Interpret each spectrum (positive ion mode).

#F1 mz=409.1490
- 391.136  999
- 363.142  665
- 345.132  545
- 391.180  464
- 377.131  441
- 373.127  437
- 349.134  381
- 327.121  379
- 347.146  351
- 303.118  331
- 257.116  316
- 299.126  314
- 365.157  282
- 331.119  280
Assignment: Neutral losses: H2O to 391.136, 2 H2O to 373.127, CH2O2 to 363.142, CH2O2 + H2O to 345.132. No formula scored well. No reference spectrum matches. Eluted at 4.2 min.

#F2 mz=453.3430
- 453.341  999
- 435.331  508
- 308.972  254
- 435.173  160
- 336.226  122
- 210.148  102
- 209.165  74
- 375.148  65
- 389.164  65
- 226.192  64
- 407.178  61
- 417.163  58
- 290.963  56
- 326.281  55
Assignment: Tentative composition C24H45N4O4+. Eluted at 4.2 min.

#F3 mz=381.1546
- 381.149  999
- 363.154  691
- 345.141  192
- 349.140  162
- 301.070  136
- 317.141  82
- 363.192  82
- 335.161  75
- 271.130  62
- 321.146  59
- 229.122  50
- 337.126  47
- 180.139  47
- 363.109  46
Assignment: The ion is C19H25O8+. A better scan would help confirm this. Eluted at 4.2 min.

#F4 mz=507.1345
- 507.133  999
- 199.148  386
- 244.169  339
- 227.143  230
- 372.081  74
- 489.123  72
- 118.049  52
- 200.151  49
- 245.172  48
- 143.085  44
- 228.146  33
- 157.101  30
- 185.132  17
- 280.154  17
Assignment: Neutral losses: H2O to 489.123. By mass alone: 157.101 C12H13+, 143.085 C11H11+, 118.049 C4H8NO3+. No formula scored well. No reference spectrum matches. Eluted at 4.0 min.

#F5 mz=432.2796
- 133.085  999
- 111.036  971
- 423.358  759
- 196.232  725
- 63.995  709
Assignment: The ion is C18H42NO10+. A better scan would help confirm this. Eluted at 3.5 min.

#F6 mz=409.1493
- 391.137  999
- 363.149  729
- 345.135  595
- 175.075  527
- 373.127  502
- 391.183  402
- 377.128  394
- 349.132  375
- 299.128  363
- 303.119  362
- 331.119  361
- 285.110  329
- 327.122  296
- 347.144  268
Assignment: Neutral losses: H2O to 391.137, 2 H2O to 373.127. No formula scored well. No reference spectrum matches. Eluted at 4.1 min.

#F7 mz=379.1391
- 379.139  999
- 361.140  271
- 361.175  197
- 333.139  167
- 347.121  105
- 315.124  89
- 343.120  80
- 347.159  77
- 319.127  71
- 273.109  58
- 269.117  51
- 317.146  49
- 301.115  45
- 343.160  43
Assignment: Tentative composition C19H23O8+. A better scan would help confirm this. Eluted at 3.6 min.

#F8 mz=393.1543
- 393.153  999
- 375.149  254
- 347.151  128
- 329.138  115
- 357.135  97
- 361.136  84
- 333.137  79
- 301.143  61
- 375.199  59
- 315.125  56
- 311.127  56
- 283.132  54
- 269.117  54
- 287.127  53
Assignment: C20H25O8+; most likely C20H24O8 as [M+H]+. No structure assigned. Eluted at 4.1 min.

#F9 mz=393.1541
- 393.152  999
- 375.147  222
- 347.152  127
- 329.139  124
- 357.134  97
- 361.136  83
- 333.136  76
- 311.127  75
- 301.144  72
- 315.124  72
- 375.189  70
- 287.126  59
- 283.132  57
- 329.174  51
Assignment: C20H25O8+; most likely C20H24O8 as [M+H]+. No structure assigned. Eluted at 4.3 min.

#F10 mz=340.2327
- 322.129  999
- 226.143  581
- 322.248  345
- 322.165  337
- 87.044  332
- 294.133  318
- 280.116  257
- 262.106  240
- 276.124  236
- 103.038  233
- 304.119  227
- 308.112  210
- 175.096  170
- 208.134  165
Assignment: Tentative composition C15H34NO7+. A better scan would help confirm this. Eluted at 3.6 min.

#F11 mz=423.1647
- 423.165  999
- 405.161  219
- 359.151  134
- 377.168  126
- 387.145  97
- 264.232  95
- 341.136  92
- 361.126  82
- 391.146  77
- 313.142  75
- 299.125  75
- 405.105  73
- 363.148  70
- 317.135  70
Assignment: The ion is C21H27O9+. A better scan would help confirm this. Eluted at 4.1 min.

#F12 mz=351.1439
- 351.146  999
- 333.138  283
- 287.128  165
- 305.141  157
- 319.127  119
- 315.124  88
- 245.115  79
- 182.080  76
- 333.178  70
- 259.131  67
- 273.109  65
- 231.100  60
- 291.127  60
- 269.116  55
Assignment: Neutral losses: CH2O2 + H2O to 287.128. No formula scored well. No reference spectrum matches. Eluted at 4.1 min.

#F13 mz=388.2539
- 133.086  999 <C6H13O3+ (*CCOCCOCCO)>
- 89.059  807 <C4H9O2+ (*CCOCCO)>
- 177.112  267 <C8H17O4+ (*CCOCCOCCOCCO)>
- 371.227  117 <C16H35O9+ (NH3 lost)>
- 107.070  55 <C4H11O3+ (*OCCOCCO)>
- 327.201  40
- 283.175  34
- 87.044  31
- 221.138  29
- 239.148  24
- 151.096  23
- 131.071  20
Assignment: [M+NH4]+ of C16H34O9, probably Octaethylene glycol, OCCOCCOCCOCCOCCOCCOCCOCCO. Eluted at 3.2 min.
Possible structures for C16H34O9 [M+NH4]+ (probability): Octaethylene glycol, OCCOCCOCCOCCOCCOCCOCCOCCO, p=89%; not listed, p=11%

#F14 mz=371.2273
- 89.059  999 <C4H9O2+>
- 133.086  893 <C6H13O3+>
- 177.112  117 <C8H17O4+>
- 107.070  66 <C4H11O3+>
- 371.228  65 <C16H35O9+ precursor>
- 353.141  49
- 353.176  49
- 325.148  44
- 87.044  39
- 115.075  23
- 78.959  21
- 343.122  21
- 173.024  20
- 307.135  20
Assignment: Tentatively Octaethylene glycol, OCCOCCOCCOCCOCCOCCOCCOCCO (C16H34O9, [M+H]+). Likely class: Organooxygen compounds. Eluted at 3.2 min.
Possible structures for C16H34O9 [M+H]+ (probability): Octaethylene glycol, OCCOCCOCCOCCOCCOCCOCCOCCO, p=56%; not listed, p=44%

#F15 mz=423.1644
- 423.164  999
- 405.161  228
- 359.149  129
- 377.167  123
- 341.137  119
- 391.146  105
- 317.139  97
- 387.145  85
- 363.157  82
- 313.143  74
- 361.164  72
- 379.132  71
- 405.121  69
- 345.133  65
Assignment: C21H27O9+; most likely C21H26O9 as [M+H]+. No structure assigned. Eluted at 4.1 min.

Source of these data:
Source given for the study: environmental samples
Mass spectrometer: LTQ Orbitrap Elite
Material: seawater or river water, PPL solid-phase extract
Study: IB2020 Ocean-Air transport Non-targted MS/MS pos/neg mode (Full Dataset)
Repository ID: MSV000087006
